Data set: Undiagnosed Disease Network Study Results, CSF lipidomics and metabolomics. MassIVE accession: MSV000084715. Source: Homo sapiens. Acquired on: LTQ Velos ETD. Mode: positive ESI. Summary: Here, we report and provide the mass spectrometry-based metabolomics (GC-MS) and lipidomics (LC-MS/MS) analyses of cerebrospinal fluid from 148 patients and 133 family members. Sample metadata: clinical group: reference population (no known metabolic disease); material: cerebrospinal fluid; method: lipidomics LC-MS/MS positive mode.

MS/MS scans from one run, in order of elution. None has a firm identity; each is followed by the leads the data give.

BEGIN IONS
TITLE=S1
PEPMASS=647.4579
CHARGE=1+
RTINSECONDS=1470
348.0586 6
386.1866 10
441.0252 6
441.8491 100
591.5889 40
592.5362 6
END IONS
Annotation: The ion is C42H64O3P+. A better scan would help confirm this. Some main peaks are unassigned, so the spectrum may be mixed.

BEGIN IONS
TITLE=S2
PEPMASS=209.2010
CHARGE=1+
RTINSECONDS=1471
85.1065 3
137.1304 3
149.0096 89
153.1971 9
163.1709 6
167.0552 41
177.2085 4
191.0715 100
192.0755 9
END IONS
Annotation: Ion formula probably C13H25N2+. A better scan would help confirm this. Some main peaks are unassigned, so the spectrum may be mixed.

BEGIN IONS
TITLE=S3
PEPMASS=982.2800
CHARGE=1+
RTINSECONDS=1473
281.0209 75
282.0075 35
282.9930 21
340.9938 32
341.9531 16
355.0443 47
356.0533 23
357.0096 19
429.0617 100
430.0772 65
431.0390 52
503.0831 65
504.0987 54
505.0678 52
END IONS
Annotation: Reads as siloxane background ion. A better scan would help confirm this. (p = 0.93)

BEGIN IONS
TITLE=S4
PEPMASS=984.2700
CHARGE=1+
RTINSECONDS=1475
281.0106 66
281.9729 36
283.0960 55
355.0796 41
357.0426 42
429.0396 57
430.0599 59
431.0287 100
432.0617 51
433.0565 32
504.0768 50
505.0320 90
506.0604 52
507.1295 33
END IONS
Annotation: Reads as siloxane background ion. A better scan would help confirm this. (p = 0.93)

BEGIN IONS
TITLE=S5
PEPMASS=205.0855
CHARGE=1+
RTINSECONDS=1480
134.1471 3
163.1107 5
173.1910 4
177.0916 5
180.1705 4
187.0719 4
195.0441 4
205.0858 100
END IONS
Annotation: Precursor loses CO to 177.0916. Ion formula probably C12H13O3+. A better scan would help confirm this.

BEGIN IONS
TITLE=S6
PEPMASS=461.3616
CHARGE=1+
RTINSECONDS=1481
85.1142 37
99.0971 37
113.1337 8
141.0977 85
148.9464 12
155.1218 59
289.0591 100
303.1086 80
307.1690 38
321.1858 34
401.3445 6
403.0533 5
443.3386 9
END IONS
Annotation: The ion is C29H49O4+. A better scan would help confirm this. Some main peaks are unassigned, so the spectrum may be mixed.

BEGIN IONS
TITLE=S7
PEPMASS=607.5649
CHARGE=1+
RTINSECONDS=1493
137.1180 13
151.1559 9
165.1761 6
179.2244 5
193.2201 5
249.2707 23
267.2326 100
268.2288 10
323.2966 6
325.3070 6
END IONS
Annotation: The ion is C39H75O4+. A better scan would help confirm this. (p = 0.98)

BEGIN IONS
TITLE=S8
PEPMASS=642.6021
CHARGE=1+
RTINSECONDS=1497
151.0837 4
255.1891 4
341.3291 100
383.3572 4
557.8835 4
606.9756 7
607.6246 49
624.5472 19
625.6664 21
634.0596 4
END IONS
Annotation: The ion is C39H80NO5+. Class: Glycerolipids. A better scan would help confirm this. (p = 0.97)
